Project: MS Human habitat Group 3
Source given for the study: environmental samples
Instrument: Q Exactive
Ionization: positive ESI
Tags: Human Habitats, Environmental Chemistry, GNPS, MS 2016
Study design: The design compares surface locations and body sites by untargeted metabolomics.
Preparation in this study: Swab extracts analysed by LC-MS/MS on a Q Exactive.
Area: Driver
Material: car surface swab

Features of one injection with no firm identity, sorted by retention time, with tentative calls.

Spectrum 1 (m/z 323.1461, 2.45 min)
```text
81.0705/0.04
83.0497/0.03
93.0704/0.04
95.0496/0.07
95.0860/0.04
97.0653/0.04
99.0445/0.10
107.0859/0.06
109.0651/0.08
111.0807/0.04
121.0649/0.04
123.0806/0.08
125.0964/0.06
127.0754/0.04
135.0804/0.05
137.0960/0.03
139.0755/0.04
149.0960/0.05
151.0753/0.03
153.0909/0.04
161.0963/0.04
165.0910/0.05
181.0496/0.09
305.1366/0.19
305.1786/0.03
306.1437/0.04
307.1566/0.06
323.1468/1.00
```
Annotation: Ion C15H24NaO6+, likely [M+Na]+ of C15H24O6; structure open. Estimated probability 0.86.
Peaks:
  81.0705: C6H9+
  83.0497: C5H7O+
  93.0704: C7H9+
  95.0496: C6H7O+
  95.0860: C7H11+
  97.0653: C6H9O+
  99.0445: C5H7O2+
  107.0859: C8H11+
  109.0651: C7H9O+
  111.0807: C7H11O+
  121.0649: C8H9O+
  127.0754: C7H11O2+
  137.0960: C9H13O+
  139.0755: C8H11O2+
  151.0753: C9H11O2+
  153.0909: C9H13O2+
  161.0963: C11H13O+
  165.0910: C10H13O2+
  181.0496: C9H9O4+
  305.1366: C15H22NaO5+ loss of H2O
  306.1437: C15H23NaO5+•
  323.1468: C15H24NaO6+ (precursor)

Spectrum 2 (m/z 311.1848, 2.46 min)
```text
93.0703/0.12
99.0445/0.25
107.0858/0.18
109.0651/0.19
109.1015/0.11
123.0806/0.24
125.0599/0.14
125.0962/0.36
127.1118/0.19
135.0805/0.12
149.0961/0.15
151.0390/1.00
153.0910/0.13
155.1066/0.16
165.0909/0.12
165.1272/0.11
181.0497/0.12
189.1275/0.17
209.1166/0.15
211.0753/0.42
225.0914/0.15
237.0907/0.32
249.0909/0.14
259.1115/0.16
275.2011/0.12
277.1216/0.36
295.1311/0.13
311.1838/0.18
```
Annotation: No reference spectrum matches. Formula: undetermined. Losses from the precursor: C6H10O4 to 165.1272. By mass alone: 155.1066 C9H15O2+, 127.1118 C8H15O+, 125.0599 C7H9O2+, 109.1015 C8H13+, 109.0651 C7H9O+, 107.0858 C8H11+, 99.0445 C5H7O2+, 93.0703 C7H9+.

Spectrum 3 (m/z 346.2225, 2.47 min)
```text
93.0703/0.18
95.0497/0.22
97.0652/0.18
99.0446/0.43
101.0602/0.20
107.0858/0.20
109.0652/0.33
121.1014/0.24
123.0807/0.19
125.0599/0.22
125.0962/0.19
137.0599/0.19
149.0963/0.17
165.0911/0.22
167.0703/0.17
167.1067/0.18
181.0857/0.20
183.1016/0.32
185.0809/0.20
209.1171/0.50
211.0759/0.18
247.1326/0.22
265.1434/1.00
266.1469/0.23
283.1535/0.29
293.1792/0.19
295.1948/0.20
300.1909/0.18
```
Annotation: Best ion formula, uncertain: C17H32NO6+. The call may need more than this one scan. Estimated probability 0.68.
Peaks:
  93.0703: C7H9+
  95.0497: C6H7O+
  97.0652: C6H9O+
  99.0446: C5H7O2+
  101.0602: C5H9O2+
  107.0858: C8H11+
  109.0652: C7H9O+
  125.0599: C7H9O2+
  137.0599: C8H9O2+
  165.0911: C10H13O2+
  167.0703: C9H11O3+
  167.1067: C10H15O2+
  181.0857: C10H13O3+
  183.1016: C10H15O3+
  185.0809: C9H13O4+
  247.1326: C15H19O3+ loss of C2H13NO3
  265.1434: C15H21O4+ loss of C2H11NO2
  283.1535: C15H23O5+ loss of C2H9NO

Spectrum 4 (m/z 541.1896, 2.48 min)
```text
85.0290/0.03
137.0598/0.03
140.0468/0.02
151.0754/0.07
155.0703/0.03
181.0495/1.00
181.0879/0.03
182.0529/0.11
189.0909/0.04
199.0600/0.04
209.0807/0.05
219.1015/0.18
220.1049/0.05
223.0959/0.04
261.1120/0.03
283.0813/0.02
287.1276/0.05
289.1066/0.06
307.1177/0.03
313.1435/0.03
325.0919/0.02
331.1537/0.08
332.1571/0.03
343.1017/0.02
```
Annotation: Best ion formula, uncertain: C23H34NaO13+. The call may need more than this one scan. Estimated probability 0.64.
Peaks:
  151.0754: C9H11O2+
  181.0495: C9H9O4+
  189.0909: C12H13O2+
  209.0807: C11H13O4+
  219.1015: C13H15O3+
  287.1276: C17H19O4+
  289.1066: C16H17O5+
  331.1537: C19H23O5+

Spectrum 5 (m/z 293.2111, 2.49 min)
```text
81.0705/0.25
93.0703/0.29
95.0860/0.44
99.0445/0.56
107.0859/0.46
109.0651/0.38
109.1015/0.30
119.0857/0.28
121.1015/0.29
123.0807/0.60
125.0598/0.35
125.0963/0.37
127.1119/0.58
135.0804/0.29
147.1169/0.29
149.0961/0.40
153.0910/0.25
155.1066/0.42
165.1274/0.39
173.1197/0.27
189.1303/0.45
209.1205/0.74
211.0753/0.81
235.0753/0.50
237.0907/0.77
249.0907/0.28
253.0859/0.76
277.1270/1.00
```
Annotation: Ion formula C18H29O3+; adduct and structure open. Estimated probability 0.98.
Peaks:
  81.0705: C6H9+
  93.0703: C7H9+
  95.0860: C7H11+
  99.0445: C5H7O2+
  107.0859: C8H11+
  109.0651: C7H9O+
  109.1015: C8H13+
  119.0857: C9H11+
  125.0598: C7H9O2+
  127.1119: C8H15O+
  147.1169: C11H15+
  153.0910: C9H13O2+
  155.1066: C9H15O2+
  165.1274: C11H17O+

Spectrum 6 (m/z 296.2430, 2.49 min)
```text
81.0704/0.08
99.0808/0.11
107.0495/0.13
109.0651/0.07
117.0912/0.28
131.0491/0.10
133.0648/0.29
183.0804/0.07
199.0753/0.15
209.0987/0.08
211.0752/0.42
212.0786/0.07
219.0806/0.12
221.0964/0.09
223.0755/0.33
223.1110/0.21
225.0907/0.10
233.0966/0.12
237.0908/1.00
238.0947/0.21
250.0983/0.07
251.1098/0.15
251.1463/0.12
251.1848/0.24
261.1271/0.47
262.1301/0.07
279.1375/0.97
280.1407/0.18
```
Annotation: Ion formula C14H34NO5+; adduct and structure open. A better scan would help confirm this. Some main peaks are unassigned, so the spectrum may be mixed.

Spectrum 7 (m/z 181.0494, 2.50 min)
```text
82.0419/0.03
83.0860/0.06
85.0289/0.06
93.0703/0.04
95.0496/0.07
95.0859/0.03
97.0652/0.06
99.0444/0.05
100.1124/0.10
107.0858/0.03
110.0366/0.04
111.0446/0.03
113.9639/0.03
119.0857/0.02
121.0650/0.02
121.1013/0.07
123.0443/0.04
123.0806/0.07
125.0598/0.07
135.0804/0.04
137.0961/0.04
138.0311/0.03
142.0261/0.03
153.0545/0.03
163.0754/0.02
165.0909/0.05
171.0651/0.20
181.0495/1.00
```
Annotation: Ion formula C9H9O4+; adduct and structure open.

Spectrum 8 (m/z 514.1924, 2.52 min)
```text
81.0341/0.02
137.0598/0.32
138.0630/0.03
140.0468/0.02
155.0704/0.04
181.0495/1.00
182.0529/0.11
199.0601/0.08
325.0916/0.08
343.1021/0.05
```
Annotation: [M+NH4]+ of C23H28O12; a weak lead is COc1cc(CO)ccc1OC1OC(COC(=O)c2cc(OC)c(O)c(OC)c2)C(O)C(O)C1O or something close to it. Class: Tannins. Estimated probability 0.58.
Peaks:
  137.0598: C8H9O2+
  181.0495: C9H9O4+
  199.0601: C9H11O5+
  325.0916: C15H17O8+
  343.1021: C15H19O9+
Ranked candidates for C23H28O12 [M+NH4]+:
  COc1cc(CO)ccc1OC1OC(COC(=O)c2cc(OC)c(O)c(OC)c2)C(O)C(O)C1O (0.58)
  something else (0.42)

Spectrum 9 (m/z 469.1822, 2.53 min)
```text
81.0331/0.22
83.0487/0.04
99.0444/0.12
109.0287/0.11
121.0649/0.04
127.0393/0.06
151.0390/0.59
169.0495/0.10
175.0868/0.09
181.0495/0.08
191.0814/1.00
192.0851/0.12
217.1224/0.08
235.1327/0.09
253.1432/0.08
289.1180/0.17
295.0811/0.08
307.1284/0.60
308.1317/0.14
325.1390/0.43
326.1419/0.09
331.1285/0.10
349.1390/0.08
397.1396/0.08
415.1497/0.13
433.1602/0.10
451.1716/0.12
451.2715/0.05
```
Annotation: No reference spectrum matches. Candidate ion formulas, none certain: C22H33N2O5S2+ 0.58. If right, neutral C22H32N2O5S2, [M+H]+. If C22H33N2O5S2+: assigned ions: 451.1716 C22H31N2O4S2+, 433.1602 C22H29N2O3S2+, 415.1497 C22H27N2O2S2+, 397.1396 C22H25N2OS2+, 331.1285 C17H19N2O5+, 307.1284 C15H19N2O5+, 289.1180 C15H17N2O4+, 253.1432 C14H21O4+, 235.1327 C14H19O3+, 217.1224 C14H17O2+, 191.0814 C10H11N2O2+, 181.0495 C9H9O4+, 175.0868 C10H11N2O+, 169.0495 C8H9O4+, 151.0390 C8H7O3+, 127.0393 C6H7O3+, 121.0649 C8H9O+, 109.0287 C6H5O2+, 99.0444 C5H7O2+, 83.0487 C5H7O+, 81.0331 C5H5O+. Losses from the precursor: H2O to 451.1716.

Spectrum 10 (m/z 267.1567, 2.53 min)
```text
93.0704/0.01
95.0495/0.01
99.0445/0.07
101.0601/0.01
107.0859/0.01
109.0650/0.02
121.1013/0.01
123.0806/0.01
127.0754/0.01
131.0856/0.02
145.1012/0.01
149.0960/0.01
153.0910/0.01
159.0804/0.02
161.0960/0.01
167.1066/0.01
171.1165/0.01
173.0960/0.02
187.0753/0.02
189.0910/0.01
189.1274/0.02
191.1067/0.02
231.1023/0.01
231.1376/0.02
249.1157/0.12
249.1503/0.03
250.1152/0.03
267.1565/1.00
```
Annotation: Ion formula C13H24NaO4+; adduct and structure open. This ion alone may not settle the call.

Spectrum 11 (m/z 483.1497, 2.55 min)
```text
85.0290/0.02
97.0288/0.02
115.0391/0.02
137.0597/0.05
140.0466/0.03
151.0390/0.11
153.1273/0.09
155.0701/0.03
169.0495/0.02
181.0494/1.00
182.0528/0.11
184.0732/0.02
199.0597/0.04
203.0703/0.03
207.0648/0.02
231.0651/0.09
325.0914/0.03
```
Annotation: [M+H]+ of C22H26O12; a weak lead is COc1cc(OC2OC(COC(=O)c3cc(OC)c(O)c(OC)c3)C(O)C(O)C2O)ccc1O or something close to it. Class: Tannins. Estimated probability 0.51.
Peaks:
  137.0597: C8H9O2+
  151.0390: C8H7O3+
  153.1273: C10H17O+
  181.0494: C9H9O4+
  231.0651: C13H11O4+
Ranked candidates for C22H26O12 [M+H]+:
  COc1cc(OC2OC(COC(=O)c3cc(OC)c(O)c(OC)c3)C(O)C(O)C2O)ccc1O (0.16)
  4-Hydroxy-2-methoxyphenol 1-O-(6-O-syringoyl)glucoside, COc1cc(O)ccc1OC1OC(COC(=O)c2cc(OC)c(O)c(OC)c2)C(O)C(O)C1O (0.04)
  something else (0.80)

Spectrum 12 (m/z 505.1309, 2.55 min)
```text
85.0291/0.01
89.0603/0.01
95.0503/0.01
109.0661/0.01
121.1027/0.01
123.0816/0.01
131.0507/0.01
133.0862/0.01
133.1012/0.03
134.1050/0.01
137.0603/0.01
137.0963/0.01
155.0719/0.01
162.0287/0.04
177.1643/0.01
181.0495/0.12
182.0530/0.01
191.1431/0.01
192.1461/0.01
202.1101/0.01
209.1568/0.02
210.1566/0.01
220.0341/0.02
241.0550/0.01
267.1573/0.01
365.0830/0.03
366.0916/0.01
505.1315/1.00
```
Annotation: [M+Na]+ of C22H26O12; a weak lead is 4-Hydroxy-2-methoxyphenol 1-O-(6-O-syringoyl)glucoside, COc1cc(O)ccc1OC1OC(COC(=O)c2cc(OC)c(O)c(OC)c2)C(O)C(O)C1O or something close to it. Class: Tannins. Estimated probability 0.52.
Peaks:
  85.0291: C4H5O2+
  89.0603: C4H9O2+
  137.0603: C8H9O2+
  137.0963: C9H13O+
  162.0287: C7H7NaO3+•
  177.1643: C13H21+
  181.0495: C9H9O4+
  191.1431: C13H19O+
  220.0341: C9H9NaO5+•
  241.0550: C7H13O9+
  505.1315: C22H26NaO12+ (precursor)
Ranked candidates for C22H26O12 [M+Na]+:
  4-Hydroxy-2-methoxyphenol 1-O-(6-O-syringoyl)glucoside, COc1cc(O)ccc1OC1OC(COC(=O)c2cc(OC)c(O)c(OC)c2)C(O)C(O)C1O (0.27)
  COc1cc(OC2OC(COC(=O)c3cc(OC)c(O)c(OC)c3)C(O)C(O)C2O)ccc1O (0.13)
  something else (0.60)

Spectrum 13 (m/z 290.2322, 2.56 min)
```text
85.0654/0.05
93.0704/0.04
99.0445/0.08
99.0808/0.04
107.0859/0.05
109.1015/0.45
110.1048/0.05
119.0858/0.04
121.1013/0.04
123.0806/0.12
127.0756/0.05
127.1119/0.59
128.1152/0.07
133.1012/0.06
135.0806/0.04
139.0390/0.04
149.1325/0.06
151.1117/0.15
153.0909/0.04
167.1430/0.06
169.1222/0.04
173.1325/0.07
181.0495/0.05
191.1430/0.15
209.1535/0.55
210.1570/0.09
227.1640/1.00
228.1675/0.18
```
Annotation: Ion C15H32NO4+, likely [M+NH4]+ of C15H28O4; structure open. Estimated probability 0.86.
Peaks:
  85.0654: C5H9O+
  99.0445: C5H7O2+
  107.0859: C8H11+
  109.1015: C8H13+
  127.0756: C7H11O2+
  127.1119: C8H15O+
  149.1325: C11H17+
  151.1117: C10H15O+
  153.0909: C9H13O2+
  173.1325: C13H17+
  191.1430: C13H19O+ loss of C2H13NO3
  209.1535: C13H21O2+ loss of C2H11NO2
  227.1640: C13H23O3+ loss of C2H9NO

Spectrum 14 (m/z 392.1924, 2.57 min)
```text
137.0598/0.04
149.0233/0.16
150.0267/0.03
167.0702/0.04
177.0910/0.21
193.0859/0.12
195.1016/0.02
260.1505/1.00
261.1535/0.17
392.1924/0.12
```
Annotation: Likely magnesium adduct ion: MgC16H33N2O5Cl+. Estimated probability 0.54.

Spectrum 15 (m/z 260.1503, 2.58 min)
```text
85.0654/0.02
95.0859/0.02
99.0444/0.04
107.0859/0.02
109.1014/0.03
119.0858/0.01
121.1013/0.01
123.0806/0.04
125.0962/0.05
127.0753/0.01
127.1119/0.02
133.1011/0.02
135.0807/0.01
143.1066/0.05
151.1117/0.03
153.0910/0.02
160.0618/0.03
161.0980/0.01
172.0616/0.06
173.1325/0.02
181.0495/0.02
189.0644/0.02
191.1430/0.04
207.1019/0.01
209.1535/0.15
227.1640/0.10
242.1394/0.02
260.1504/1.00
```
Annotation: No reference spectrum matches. Formula: undetermined. Losses from the precursor: H2O to 242.1394. By mass alone: 160.0618 C7H6N5+, 151.1117 C10H15O+, 143.1066 C8H15O2+, 127.1119 C8H15O+, 127.0753 C7H11O2+, 109.1014 C8H13+, 107.0859 C8H11+, 99.0444 C5H7O2+, 95.0859 C7H11+, 85.0654 C5H9O+.
